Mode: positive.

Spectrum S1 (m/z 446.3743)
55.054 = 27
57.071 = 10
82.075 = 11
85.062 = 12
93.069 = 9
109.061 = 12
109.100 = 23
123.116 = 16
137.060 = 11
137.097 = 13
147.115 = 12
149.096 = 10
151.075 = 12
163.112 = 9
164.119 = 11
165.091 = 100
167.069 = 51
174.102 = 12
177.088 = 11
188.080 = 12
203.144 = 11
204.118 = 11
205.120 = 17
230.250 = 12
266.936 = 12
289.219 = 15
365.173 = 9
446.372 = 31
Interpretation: Low-mass fragments fit 149.096 C10H13O+, 137.097 C9H13O+, 123.116 C9H15+, 109.100 C8H13+, 55.054 C4H7+. RT = 19.9 min

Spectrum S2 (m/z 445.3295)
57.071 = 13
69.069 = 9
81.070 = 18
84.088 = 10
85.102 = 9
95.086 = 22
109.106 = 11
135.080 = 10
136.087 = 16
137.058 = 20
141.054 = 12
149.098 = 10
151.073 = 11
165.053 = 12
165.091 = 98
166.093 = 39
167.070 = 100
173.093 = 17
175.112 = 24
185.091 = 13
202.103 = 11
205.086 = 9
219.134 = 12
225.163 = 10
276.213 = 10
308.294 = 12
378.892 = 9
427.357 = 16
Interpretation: Tentative composition C28H45O4+. RT = 19.9 min.
Candidates for C28H48O6 [M+H-2H2O]+, with the chance of each: Brassinolide, CC(C)C(C)C(O)C(O)C(C)C1CCC2C3COC(=O)C4CC(O)C(O)CC4(C)C3CCC12C (0.24) | none of these (0.76)
Peak formulas, by exact mass: 225.163 C17H21+ | 205.086 C12H13O3+ | 175.112 C12H15O+ | 167.070 C9H11O3+ | 165.091 C10H13O2+ | 141.054 C7H9O3+ | 136.087 C9H12O+• | 135.080 C9H11O+ | 85.102 C6H13+ | 81.070 C6H9+ | 69.069 C5H9+ | 57.071 C4H9+

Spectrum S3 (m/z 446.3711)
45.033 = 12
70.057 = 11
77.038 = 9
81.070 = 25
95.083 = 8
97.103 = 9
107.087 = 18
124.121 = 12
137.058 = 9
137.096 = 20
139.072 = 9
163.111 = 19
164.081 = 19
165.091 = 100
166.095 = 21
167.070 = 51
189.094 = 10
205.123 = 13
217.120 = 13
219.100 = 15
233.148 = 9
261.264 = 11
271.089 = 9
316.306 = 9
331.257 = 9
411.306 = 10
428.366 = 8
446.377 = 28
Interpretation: Tentative composition C29H49O3+. The selected precursor is its M+1 isotope peak. RT = 19.9 min

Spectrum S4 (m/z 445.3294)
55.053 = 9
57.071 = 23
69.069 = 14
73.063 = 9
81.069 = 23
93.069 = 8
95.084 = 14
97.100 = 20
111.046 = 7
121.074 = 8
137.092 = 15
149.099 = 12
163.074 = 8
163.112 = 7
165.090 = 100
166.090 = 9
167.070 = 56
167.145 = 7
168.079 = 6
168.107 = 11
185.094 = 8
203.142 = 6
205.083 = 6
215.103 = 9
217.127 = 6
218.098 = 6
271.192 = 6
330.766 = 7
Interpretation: Tentative composition C28H45O4+. RT = 19.9 min.
Peak formulas, by exact mass: 203.142 C14H19O+ | 167.070 C9H11O3+ | 165.090 C10H13O2+ | 163.112 C11H15O+ | 97.100 C7H13+ | 95.084 C7H11+ | 93.069 C7H9+ | 81.069 C6H9+ | 69.069 C5H9+ | 55.053 C4H7+

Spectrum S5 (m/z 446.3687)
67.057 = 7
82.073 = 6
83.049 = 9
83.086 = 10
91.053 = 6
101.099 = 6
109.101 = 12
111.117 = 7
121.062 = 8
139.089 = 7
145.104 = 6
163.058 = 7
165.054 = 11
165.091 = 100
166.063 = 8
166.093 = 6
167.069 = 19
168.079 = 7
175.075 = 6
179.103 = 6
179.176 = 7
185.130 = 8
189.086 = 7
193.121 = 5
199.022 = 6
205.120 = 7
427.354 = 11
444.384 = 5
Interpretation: Tentative composition C29H49O3+. The selected precursor is its M+1 isotope peak. RT = 19.9 min

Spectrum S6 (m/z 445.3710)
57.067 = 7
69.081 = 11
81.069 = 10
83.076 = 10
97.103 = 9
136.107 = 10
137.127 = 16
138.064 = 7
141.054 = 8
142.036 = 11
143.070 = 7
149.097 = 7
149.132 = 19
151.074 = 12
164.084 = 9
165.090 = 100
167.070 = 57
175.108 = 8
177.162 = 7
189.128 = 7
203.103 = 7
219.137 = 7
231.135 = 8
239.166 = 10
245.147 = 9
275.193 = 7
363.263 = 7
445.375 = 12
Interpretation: Low-mass fragments fit 149.132 C11H17+, 143.070 C7H11O3+. RT = 19.9 min

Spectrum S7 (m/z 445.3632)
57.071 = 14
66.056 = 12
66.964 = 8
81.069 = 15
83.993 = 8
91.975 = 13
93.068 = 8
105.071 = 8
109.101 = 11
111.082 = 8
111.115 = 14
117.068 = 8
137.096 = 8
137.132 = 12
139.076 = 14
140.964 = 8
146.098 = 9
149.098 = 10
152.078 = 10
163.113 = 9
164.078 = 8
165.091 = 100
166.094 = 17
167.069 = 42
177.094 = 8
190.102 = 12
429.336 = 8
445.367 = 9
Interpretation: Ion formula C29H49O3+; adduct and structure open. This scan alone may not settle the call. RT = 19.9 min

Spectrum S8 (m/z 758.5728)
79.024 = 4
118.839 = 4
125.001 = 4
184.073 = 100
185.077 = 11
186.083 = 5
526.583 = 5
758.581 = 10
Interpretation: Tentatively the lipid PC 34:2 (C42H80NO8P, [M+H]+). RT = 20.0 min.
Peak formulas, by exact mass: 184.073 C5H15NO4P+

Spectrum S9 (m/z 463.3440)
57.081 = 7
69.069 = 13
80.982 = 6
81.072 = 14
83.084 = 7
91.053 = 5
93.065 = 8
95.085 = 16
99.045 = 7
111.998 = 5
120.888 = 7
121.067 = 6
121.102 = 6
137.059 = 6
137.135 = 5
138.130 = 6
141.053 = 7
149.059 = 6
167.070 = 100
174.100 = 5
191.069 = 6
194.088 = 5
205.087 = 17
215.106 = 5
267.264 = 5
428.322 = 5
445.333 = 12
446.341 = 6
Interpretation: Losses from the precursor: H2O to 445.333. Low-mass fragments fit 99.045 C5H7O2+, 95.085 C7H11+. Formula candidates: C25H51O5S+ 0.37. RT = 20.0 min

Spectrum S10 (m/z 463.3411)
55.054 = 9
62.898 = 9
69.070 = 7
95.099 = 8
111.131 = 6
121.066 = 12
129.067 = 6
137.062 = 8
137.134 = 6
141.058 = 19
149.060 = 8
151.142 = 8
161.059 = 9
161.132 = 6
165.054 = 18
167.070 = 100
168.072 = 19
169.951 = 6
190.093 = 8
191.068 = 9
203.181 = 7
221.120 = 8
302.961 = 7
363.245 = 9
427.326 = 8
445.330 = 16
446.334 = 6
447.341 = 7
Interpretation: Tentative composition C28H47O5+. RT = 20.0 min.
Peak formulas, by exact mass: 445.330 C28H45O4+ (loss of H2O) | 167.070 C9H11O3+ | 165.054 C9H9O3+ | 161.132 C12H17+ | 161.059 C10H9O2+ | 69.070 C5H9+ | 55.054 C4H7+

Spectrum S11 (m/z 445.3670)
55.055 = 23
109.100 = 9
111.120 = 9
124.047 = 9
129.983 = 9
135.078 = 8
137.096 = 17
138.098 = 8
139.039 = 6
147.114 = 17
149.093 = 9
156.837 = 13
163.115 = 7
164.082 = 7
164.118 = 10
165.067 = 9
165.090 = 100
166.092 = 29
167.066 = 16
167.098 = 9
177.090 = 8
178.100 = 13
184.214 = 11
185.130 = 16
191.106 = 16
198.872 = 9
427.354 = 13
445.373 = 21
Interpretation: C29H49O3+; most likely C29H48O3 as [M+H]+. No structure assigned. RT = 20.1 min.
Peak formulas, by exact mass: 427.354 C29H47O2+ (loss of H2O) | 191.106 C12H15O2+ | 177.090 C11H13O2+ | 165.090 C10H13O2+ | 139.039 C7H7O3+ | 137.096 C9H13O+ | 109.100 C8H13+ | 55.055 C4H7+

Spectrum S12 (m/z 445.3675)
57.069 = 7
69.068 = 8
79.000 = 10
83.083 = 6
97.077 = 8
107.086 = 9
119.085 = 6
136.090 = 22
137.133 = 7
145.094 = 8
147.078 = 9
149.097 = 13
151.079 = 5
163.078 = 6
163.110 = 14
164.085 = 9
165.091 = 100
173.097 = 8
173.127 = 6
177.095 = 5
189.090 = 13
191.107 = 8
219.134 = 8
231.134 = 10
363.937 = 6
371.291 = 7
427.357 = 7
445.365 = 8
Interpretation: C29H49O3+; most likely C29H48O3 as [M+H]+. No structure assigned. RT = 20.1 min.
Peak formulas, by exact mass: 445.365 C29H49O3+ precursor | 427.357 C29H47O2+ (loss of H2O) | 191.107 C12H15O2+ | 189.090 C12H13O2+ | 165.091 C10H13O2+ | 137.133 C10H17+ | 119.085 C9H11+ | 107.086 C8H11+ | 57.069 C4H9+

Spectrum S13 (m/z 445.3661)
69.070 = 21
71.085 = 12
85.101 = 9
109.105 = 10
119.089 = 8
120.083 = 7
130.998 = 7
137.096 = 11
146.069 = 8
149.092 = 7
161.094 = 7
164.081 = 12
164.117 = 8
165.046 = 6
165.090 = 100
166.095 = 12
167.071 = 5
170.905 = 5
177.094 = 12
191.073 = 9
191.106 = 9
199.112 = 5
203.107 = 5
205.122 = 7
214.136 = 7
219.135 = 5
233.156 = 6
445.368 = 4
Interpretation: C29H49O3+; most likely C29H48O3 as [M+H]+. No structure assigned. Class: Prenol lipids. RT = 20.1 min.
Peak formulas, by exact mass: 445.368 C29H49O3+ precursor | 205.122 C13H17O2+ | 203.107 C13H15O2+ | 199.112 C14H15O+ | 191.106 C12H15O2+ | 167.071 C9H11O3+ | 165.090 C10H13O2+ | 137.096 C9H13O+ | 85.101 C6H13+ | 71.085 C5H11+ | 69.070 C5H9+

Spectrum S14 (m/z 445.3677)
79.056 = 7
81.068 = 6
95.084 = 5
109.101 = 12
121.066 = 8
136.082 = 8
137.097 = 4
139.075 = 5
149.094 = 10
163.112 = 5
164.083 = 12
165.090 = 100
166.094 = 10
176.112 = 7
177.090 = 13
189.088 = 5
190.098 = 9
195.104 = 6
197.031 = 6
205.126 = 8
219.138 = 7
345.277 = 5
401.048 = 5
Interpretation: Tentative composition C29H49O3+. RT = 20.1 min.
Peak formulas, by exact mass: 345.277 C23H37O2+ (loss of C6H12O) | 219.138 C14H19O2+ | 177.090 C11H13O2+ | 165.090 C10H13O2+ | 164.083 C10H12O2+• | 139.075 C8H11O2+ | 137.097 C9H13O+ | 109.101 C8H13+ | 95.084 C7H11+

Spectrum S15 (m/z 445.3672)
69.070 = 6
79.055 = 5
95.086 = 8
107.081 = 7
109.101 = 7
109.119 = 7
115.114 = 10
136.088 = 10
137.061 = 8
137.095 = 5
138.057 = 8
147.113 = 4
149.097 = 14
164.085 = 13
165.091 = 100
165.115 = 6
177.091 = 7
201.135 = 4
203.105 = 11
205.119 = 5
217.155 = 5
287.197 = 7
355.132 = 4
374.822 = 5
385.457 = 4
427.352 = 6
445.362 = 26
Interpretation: C29H49O3+; most likely C29H48O3 as [M+H]+. No structure assigned. RT = 20.1 min.
Peak formulas, by exact mass: 445.362 C29H49O3+ precursor | 177.091 C11H13O2+ | 165.091 C10H13O2+ | 149.097 C10H13O+ | 137.095 C9H13O+ | 136.088 C9H12O+• | 109.101 C8H13+ | 95.086 C7H11+ | 79.055 C6H7+ | 69.070 C5H9+

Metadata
Organism or sample type: Nepenthes x ventrata
MS platform: Bruker Daltonics maXis series
Time: 72 h
Extract: polar (methanol buffer)
Treatment: untreated (no prey)
Method: concentrated injection, positive mode
Material: leaf blade
Dataset: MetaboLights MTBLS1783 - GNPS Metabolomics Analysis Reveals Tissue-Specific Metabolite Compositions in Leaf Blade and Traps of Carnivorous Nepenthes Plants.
